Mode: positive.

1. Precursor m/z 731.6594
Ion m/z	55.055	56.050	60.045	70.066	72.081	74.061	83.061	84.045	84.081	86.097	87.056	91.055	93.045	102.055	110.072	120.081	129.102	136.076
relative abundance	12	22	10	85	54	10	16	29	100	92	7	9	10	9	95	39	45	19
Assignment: Small ions: 120.081 C8H10N+, 110.072 C5H8N3+, 102.055 C4H8NO2+, 93.045 C5H5N2+, 91.055 C7H7+, 87.056 C3H7N2O+, 86.097 C5H12N+, 84.081 C5H10N+, 84.045 C4H6NO+, 83.061 C4H7N2+, 74.061 C3H8NO+, 72.081 C4H10N+, 70.066 C4H8N+, 60.045 C2H6NO+, 56.050 C3H6N+, 55.055 C4H7+. Often a marker: 120.081 (phenylalanine immonium), 110.072 (histidine immonium), 86.097 (leucine or isoleucine immonium); isomers are possible. Formula candidates: C41H87N4O6+ (98% of fragment height). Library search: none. tR 363 s.

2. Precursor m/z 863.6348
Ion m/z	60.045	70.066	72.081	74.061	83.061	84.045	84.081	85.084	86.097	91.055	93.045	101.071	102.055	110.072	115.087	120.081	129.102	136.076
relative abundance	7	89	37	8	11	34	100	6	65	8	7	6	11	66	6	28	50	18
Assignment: Small ions: 120.081 C8H10N+, 115.087 C5H11N2O+, 110.072 C5H8N3+, 102.055 C4H8NO2+, 101.071 C4H9N2O+, 93.045 C5H5N2+, 91.055 C7H7+, 86.097 C5H12N+, 84.081 C5H10N+, 84.045 C4H6NO+, 83.061 C4H7N2+, 74.061 C3H8NO+, 72.081 C4H10N+, 70.066 C4H8N+, 60.045 C2H6NO+. Often a marker: 120.081 (phenylalanine immonium), 110.072 (histidine immonium), 86.097 (leucine or isoleucine immonium); isomers are possible. Formula: undetermined. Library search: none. tR 363 s.

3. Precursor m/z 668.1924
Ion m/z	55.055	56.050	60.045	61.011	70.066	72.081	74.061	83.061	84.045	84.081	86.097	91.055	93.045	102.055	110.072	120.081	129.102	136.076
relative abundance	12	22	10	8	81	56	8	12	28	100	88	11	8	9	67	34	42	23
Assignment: Small ions: 120.081 C8H10N+, 110.072 C5H8N3+, 102.055 C4H8NO2+, 93.045 C5H5N2+, 91.055 C7H7+, 86.097 C5H12N+, 84.081 C5H10N+, 84.045 C4H6NO+, 83.061 C4H7N2+, 74.061 C3H8NO+, 72.081 C4H10N+, 70.066 C4H8N+, 60.045 C2H6NO+, 56.050 C3H6N+, 55.055 C4H7+. Often a marker: 120.081 (phenylalanine immonium), 110.072 (histidine immonium), 86.097 (leucine or isoleucine immonium); isomers are possible. Formula candidates: C28H34N3O16+ (95% of fragment height). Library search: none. tR 363 s.

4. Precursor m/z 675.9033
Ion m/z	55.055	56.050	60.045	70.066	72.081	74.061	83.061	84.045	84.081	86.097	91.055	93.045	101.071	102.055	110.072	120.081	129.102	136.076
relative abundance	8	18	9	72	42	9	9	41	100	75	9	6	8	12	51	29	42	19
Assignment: Small ions: 120.081 C8H10N+, 110.072 C5H8N3+, 102.055 C4H8NO2+, 101.071 C4H9N2O+, 93.045 C5H5N2+, 91.055 C7H7+, 86.097 C5H12N+, 84.081 C5H10N+, 84.045 C4H6NO+, 83.061 C4H7N2+, 74.061 C3H8NO+, 72.081 C4H10N+, 70.066 C4H8N+, 60.045 C2H6NO+, 56.050 C3H6N+, 55.055 C4H7+. Often a marker: 120.081 (phenylalanine immonium), 110.072 (histidine immonium), 86.097 (leucine or isoleucine immonium); isomers are possible. Formula: undetermined. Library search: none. tR 363 s.

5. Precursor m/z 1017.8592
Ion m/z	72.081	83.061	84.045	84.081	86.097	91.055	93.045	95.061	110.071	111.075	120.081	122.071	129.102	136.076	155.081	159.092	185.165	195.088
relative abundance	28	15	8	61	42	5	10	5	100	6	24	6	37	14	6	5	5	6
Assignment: Small ions: 159.092 C10H11N2+, 122.071 C6H8N3+, 120.081 C8H10N+, 110.071 C5H8N3+, 95.061 C5H7N2+, 93.045 C5H5N2+, 91.055 C7H7+, 86.097 C5H12N+, 84.081 C5H10N+, 84.045 C4H6NO+, 83.061 C4H7N2+, 72.081 C4H10N+. Often a marker: 120.081 (phenylalanine immonium), 110.071 (histidine immonium), 86.097 (leucine or isoleucine immonium); isomers are possible. Formula: undetermined. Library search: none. tR 364 s.

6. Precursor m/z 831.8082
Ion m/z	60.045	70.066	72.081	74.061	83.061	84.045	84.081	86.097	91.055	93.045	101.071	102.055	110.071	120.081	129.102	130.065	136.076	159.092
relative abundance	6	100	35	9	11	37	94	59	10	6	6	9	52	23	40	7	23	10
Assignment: Small ions: 159.092 C10H11N2+, 130.065 C9H8N+, 120.081 C8H10N+, 110.071 C5H8N3+, 102.055 C4H8NO2+, 101.071 C4H9N2O+, 93.045 C5H5N2+, 91.055 C7H7+, 86.097 C5H12N+, 84.081 C5H10N+, 84.045 C4H6NO+, 83.061 C4H7N2+, 74.061 C3H8NO+, 72.081 C4H10N+, 70.066 C4H8N+, 60.045 C2H6NO+. Often a marker: 120.081 (phenylalanine immonium), 110.071 (histidine immonium), 86.097 (leucine or isoleucine immonium); isomers are possible. Formula: undetermined. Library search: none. tR 366 s.

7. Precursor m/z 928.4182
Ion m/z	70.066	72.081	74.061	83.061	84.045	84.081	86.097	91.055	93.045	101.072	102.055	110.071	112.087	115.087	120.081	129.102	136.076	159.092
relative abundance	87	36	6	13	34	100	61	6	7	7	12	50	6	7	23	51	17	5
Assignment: Small ions: 159.092 C10H11N2+, 120.081 C8H10N+, 115.087 C5H11N2O+, 112.087 C5H10N3+, 110.071 C5H8N3+, 102.055 C4H8NO2+, 101.072 C4H9N2O+, 93.045 C5H5N2+, 91.055 C7H7+, 86.097 C5H12N+, 84.081 C5H10N+, 84.045 C4H6NO+, 83.061 C4H7N2+, 74.061 C3H8NO+, 72.081 C4H10N+, 70.066 C4H8N+. Often a marker: 120.081 (phenylalanine immonium), 110.071 (histidine immonium), 86.097 (leucine or isoleucine immonium); isomers are possible. Formula: undetermined. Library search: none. tR 366 s.

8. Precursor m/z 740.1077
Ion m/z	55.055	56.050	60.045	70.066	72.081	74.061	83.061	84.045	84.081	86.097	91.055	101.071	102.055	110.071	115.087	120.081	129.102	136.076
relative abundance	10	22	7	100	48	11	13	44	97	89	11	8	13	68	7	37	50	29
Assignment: Small ions: 120.081 C8H10N+, 115.087 C5H11N2O+, 110.071 C5H8N3+, 102.055 C4H8NO2+, 101.071 C4H9N2O+, 91.055 C7H7+, 86.097 C5H12N+, 84.081 C5H10N+, 84.045 C4H6NO+, 83.061 C4H7N2+, 74.061 C3H8NO+, 72.081 C4H10N+, 70.066 C4H8N+, 60.045 C2H6NO+, 56.050 C3H6N+, 55.055 C4H7+. Often a marker: 120.081 (phenylalanine immonium), 110.071 (histidine immonium), 86.097 (leucine or isoleucine immonium); isomers are possible. Formula: undetermined. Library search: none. tR 366 s.

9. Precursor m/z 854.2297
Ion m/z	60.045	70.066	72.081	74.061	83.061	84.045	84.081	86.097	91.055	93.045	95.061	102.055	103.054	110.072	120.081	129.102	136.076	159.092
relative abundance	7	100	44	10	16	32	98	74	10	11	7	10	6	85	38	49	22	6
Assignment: Small ions: 159.092 C10H11N2+, 120.081 C8H10N+, 110.072 C5H8N3+, 103.054 C8H7+, 102.055 C4H8NO2+, 95.061 C5H7N2+, 93.045 C5H5N2+, 91.055 C7H7+, 86.097 C5H12N+, 84.081 C5H10N+, 84.045 C4H6NO+, 83.061 C4H7N2+, 74.061 C3H8NO+, 72.081 C4H10N+, 70.066 C4H8N+, 60.045 C2H6NO+. Often a marker: 120.081 (phenylalanine immonium), 110.072 (histidine immonium), 86.097 (leucine or isoleucine immonium); isomers are possible. Formula: undetermined. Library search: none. tR 367 s.

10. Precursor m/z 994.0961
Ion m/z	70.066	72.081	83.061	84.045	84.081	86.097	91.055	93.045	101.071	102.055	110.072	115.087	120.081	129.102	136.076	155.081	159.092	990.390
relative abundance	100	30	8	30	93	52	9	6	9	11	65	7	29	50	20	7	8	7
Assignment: Small ions: 159.092 C10H11N2+, 120.081 C8H10N+, 115.087 C5H11N2O+, 110.072 C5H8N3+, 102.055 C4H8NO2+, 101.071 C4H9N2O+, 93.045 C5H5N2+, 91.055 C7H7+, 86.097 C5H12N+, 84.081 C5H10N+, 84.045 C4H6NO+, 83.061 C4H7N2+, 72.081 C4H10N+, 70.066 C4H8N+. Often a marker: 120.081 (phenylalanine immonium), 110.072 (histidine immonium), 86.097 (leucine or isoleucine immonium); isomers are possible. Formula: undetermined. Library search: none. tR 368 s.

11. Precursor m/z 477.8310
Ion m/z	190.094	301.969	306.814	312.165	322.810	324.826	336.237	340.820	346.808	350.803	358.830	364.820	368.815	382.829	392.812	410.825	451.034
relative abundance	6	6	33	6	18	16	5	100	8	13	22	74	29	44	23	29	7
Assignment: Reads as inorganic or metal-containing ion. tR 408 s.

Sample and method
Sample origin: Golden Syrian hamster
Instrument: Q Exactive Plus
Preparation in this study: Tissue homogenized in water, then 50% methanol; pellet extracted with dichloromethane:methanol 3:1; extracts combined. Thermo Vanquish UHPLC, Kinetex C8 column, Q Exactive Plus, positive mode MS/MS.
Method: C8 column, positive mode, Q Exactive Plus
Material: spleen
Treatment: antibiotics
Health: infected with Leishmania donovani
Study: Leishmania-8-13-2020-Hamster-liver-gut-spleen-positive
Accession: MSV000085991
